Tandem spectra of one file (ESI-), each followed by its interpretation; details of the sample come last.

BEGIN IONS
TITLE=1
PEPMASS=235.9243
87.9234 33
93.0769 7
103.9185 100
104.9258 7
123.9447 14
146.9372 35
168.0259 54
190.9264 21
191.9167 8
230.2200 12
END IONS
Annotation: Reads as inorganic or metal-containing ion. Estimated probability 0.80. RT 11.5 min. Collision energy 25.

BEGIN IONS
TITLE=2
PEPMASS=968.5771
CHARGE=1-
112.9838 100
180.9714 9 CH4F2O6P-
772.5783 2
END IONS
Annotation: Ion formula probably C49H86F3NO12P-. This ion alone may not settle the call. Estimated probability 0.68. RT 11.4 min. Collision energy 25.

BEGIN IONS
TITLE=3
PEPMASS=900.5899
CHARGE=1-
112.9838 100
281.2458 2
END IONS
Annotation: Ion formula probably C48H87NO12P-. This ion alone may not settle the call. Some main peaks are unassigned, so the spectrum may be mixed. RT 11.3 min. Collision energy 25.

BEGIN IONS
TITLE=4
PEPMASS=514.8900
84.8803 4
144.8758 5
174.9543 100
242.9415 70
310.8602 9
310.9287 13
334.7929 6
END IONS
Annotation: Reads as inorganic or metal-containing ion. Estimated probability 0.80. RT 11.5 min. Collision energy 25.

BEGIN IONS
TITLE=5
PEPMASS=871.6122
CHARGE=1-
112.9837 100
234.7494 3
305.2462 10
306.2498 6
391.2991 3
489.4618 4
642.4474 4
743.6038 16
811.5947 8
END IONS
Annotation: Ion formula probably C45H89N2NaO10P-. This ion alone may not settle the call. Some main peaks are unassigned, so the spectrum may be mixed. RT 11.3 min. Collision energy 25.

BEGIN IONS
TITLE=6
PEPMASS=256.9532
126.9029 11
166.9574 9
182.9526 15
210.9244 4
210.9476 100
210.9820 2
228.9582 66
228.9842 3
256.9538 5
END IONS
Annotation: Reads as inorganic or metal-containing ion. Estimated probability 0.80. RT 11.3 min. Collision energy 25.

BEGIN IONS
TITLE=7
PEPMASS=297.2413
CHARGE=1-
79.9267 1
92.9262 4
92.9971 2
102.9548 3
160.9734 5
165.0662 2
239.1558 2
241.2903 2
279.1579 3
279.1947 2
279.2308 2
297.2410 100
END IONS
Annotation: Ion formula probably C18H33O3-. RT 11.4 min. Collision energy 25.

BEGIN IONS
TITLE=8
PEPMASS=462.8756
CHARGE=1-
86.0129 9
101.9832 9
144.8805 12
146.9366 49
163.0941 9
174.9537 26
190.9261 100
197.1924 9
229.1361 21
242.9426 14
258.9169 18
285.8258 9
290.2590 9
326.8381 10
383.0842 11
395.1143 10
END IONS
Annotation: Reads as inorganic or metal-containing ion. Estimated probability 0.80. RT 11.5 min. Collision energy 25.

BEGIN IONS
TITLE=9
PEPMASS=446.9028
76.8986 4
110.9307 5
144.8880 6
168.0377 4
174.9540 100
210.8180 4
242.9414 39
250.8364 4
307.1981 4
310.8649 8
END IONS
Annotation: Reads as inorganic or metal-containing ion. Estimated probability 0.80. RT 11.4 min. Collision energy 25.

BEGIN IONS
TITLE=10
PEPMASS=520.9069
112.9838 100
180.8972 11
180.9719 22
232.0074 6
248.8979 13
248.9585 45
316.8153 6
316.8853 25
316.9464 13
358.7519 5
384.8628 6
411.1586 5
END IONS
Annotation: Reads as inorganic or metal-containing ion. Estimated probability 0.80. RT 11.4 min. Collision energy 25.

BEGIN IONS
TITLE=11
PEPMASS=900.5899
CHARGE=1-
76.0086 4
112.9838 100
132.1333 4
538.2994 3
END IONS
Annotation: The ion is C48H87NO12P-. This ion alone may not settle the call. Some main peaks are unassigned, so the spectrum may be mixed. RT 11.4 min. Collision energy 25.

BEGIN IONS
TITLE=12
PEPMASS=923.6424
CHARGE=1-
75.4653 4
88.4592 3
112.9838 100 C2H2NaO4-
122.5650 4
230.5094 4
277.4624 4
279.5871 3
282.3153 3
301.5450 4
339.5069 3
795.6369 16
END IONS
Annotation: Ion formula probably C49H93N2NaO10P-. This ion alone may not settle the call. Estimated probability 0.82. RT 11.4 min. Collision energy 25.

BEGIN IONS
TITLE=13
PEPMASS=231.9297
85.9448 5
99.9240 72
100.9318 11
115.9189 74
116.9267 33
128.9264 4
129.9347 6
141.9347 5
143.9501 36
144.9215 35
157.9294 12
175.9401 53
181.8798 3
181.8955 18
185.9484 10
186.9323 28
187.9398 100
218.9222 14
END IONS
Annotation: Reads as inorganic or metal-containing ion. Estimated probability 0.80. RT 11.4 min. Collision energy 25.

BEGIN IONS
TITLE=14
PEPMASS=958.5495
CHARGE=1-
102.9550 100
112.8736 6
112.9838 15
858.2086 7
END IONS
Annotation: Ion formula probably C52H80NO15-. A better scan would help confirm this. Some main peaks are unassigned, so the spectrum may be mixed. RT 11.4 min. Collision energy 25.

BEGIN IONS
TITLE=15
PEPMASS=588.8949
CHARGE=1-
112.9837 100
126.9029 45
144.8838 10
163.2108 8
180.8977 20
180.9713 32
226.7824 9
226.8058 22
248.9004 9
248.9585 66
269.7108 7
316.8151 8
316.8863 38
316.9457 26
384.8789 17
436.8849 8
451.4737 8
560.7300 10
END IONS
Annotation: Reads as inorganic or metal-containing ion. Estimated probability 0.80. RT 11.5 min. Collision energy 25.

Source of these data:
Sample origin: Mus musculus
Acquired on: Thermo Q Exactive Plus Orbitrap
Study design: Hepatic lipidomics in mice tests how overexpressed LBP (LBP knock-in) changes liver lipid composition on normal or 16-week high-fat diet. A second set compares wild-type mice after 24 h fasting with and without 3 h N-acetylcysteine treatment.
Treatment: normal diet
Method: negative mode, reversed phase C18
Material: liver
Time: 16 weeks
Genotype: LBP overexpression knock-in (LBP KI/KI)
Project: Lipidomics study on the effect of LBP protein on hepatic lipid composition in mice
